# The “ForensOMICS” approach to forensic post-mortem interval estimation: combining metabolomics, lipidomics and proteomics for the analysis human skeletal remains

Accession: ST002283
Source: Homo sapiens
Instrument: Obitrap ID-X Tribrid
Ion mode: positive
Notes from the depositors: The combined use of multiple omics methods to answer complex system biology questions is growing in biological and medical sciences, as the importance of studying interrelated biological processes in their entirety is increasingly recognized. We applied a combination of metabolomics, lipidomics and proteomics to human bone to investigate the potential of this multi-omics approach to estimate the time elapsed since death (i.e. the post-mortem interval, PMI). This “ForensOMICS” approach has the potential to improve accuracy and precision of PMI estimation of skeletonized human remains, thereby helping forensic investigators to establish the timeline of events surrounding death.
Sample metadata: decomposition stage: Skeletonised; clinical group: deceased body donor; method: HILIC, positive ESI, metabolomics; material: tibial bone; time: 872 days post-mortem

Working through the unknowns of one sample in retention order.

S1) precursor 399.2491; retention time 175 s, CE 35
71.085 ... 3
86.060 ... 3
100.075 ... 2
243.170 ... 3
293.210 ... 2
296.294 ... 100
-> Formula candidates: C21H39N2OS2+ 0.12. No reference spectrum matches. The spectrum may be mixed.

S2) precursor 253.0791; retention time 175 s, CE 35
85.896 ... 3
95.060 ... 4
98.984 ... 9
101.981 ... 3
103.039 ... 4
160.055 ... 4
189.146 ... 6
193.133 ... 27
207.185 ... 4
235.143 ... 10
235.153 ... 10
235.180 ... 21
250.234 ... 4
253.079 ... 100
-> The ion is C9H14N2NaO5+. Another ion of the same compound would help confirm this.

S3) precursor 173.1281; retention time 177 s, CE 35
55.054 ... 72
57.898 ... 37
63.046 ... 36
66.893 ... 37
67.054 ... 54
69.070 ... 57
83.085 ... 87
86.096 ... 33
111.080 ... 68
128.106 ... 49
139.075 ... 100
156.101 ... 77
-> Neutral losses: NH3 to 156.101, CH3NO to 128.106. The ion is C8H17N2O2+. The spectrum may be mixed.

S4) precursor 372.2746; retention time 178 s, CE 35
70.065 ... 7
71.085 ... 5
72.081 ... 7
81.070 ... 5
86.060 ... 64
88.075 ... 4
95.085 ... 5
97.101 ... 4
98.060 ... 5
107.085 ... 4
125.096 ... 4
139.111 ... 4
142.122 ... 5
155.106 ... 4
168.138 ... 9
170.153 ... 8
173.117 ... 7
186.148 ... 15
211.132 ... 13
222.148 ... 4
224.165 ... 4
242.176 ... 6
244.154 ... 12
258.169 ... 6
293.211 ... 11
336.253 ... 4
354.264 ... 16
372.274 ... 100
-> Neutral losses: H2O to 354.264. Tentative composition C20H38NO5+. This scan alone may not settle the call.

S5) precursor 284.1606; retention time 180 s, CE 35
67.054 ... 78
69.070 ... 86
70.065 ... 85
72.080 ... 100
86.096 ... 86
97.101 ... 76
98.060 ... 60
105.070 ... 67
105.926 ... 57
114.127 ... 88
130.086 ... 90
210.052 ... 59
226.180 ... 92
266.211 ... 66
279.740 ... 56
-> Tentative composition C13H22N3O4+. This scan alone may not settle the call.

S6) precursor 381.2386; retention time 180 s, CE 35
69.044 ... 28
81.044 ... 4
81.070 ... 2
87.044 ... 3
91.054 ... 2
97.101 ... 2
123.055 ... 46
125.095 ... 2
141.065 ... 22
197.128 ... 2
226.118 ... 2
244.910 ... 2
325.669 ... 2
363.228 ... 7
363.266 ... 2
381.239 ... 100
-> Neutral losses: H2O to 363.228. Formula candidates: C20H33N2O5+ 0.38. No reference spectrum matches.

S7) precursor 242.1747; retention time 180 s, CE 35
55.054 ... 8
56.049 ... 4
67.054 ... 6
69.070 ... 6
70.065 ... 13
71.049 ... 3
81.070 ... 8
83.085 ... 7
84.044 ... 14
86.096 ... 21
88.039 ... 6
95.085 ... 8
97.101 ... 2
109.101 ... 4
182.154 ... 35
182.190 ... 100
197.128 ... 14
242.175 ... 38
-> Neutral losses: C2H4O2 to 182.154. Tentative composition C13H24NO3+. The spectrum may be mixed.

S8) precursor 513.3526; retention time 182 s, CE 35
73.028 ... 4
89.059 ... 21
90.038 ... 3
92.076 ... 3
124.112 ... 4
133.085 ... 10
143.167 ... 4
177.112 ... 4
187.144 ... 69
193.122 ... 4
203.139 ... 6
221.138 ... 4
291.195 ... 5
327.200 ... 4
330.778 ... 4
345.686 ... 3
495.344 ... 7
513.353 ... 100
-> No confident formula. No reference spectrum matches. The spectrum may be mixed.

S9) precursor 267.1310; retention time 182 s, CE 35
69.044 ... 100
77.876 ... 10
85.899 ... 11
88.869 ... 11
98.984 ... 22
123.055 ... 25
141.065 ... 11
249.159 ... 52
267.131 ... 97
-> Tentative composition C11H20N2NaO4+. This scan alone may not settle the call. The spectrum may be mixed.

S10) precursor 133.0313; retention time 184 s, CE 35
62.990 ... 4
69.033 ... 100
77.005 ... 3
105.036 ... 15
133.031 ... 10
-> Neutral losses: CO to 105.036. Tentative composition C5H9O2S+.
Ranked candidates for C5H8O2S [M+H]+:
21% methylsulfanyl 2-methylprop-2-enoate, C=C(C)C(=O)OSC
79% other

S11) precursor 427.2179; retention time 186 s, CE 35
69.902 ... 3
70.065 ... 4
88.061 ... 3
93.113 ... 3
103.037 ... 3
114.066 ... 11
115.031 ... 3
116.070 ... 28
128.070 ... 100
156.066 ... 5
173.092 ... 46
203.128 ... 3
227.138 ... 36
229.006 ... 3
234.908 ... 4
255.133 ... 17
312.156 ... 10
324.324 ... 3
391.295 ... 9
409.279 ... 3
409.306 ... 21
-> Tentative composition C19H31N4O7+.

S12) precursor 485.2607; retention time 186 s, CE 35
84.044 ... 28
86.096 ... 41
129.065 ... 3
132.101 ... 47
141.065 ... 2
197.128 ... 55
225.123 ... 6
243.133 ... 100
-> Tentative composition C22H37N4O8+. Likely class: Carboxylic acids and derivatives.

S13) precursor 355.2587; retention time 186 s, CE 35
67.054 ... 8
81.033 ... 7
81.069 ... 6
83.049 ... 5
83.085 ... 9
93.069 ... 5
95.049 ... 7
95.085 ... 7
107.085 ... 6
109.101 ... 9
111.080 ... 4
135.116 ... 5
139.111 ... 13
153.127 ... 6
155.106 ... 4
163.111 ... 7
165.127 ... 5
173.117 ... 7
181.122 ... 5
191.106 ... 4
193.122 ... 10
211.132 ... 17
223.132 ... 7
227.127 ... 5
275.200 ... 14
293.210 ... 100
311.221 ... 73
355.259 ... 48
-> Tentative composition C19H35N2O4+. This spectrum alone may not be enough to confirm it.

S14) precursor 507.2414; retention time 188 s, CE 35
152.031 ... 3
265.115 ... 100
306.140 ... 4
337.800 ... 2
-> Tentative composition C22H36N4NaO8+.

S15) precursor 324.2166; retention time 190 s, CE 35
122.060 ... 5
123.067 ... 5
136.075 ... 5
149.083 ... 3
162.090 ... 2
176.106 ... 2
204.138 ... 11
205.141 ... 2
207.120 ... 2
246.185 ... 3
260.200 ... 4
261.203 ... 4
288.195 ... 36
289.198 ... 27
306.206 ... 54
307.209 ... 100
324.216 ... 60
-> Neutral losses: H2O to 306.206, 2 H2O to 288.195. Ion C18H30NO4+, likely [M+H]+ of C18H29NO4; structure open.

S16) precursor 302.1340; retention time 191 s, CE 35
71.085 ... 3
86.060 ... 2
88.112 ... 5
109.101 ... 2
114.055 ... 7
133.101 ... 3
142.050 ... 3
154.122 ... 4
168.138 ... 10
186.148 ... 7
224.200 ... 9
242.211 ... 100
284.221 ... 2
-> The ion is C12H20N3O6+. This scan alone may not settle the call. Some main peaks are unassigned, so the spectrum may be mixed. The spectrum may be mixed.

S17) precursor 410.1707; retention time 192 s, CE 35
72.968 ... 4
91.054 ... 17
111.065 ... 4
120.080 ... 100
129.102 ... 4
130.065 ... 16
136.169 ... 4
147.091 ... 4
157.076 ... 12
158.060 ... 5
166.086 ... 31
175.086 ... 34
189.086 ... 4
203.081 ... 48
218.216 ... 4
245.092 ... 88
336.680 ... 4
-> Ion C22H24N3O5+, likely [M+H]+ of C22H23N3O5; structure open. Likely class: Carboxylic acids and derivatives.
Ranked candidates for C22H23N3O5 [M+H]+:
17% O=C(CC1NC(=O)C(Cc2ccccc2)NC1=O)NC(Cc1ccccc1)C(=O)O (in silico)
83% other

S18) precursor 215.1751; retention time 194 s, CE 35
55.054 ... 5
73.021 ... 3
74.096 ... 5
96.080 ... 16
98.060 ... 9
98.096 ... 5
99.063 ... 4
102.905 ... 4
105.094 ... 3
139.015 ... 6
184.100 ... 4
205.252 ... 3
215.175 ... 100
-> Tentative composition C11H23N2O2+.

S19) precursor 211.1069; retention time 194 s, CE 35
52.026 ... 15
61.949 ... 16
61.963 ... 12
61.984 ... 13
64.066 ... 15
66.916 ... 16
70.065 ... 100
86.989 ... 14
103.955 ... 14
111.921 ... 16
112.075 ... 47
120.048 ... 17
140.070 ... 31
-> The ion is C10H15N2O3+. This scan alone may not settle the call.
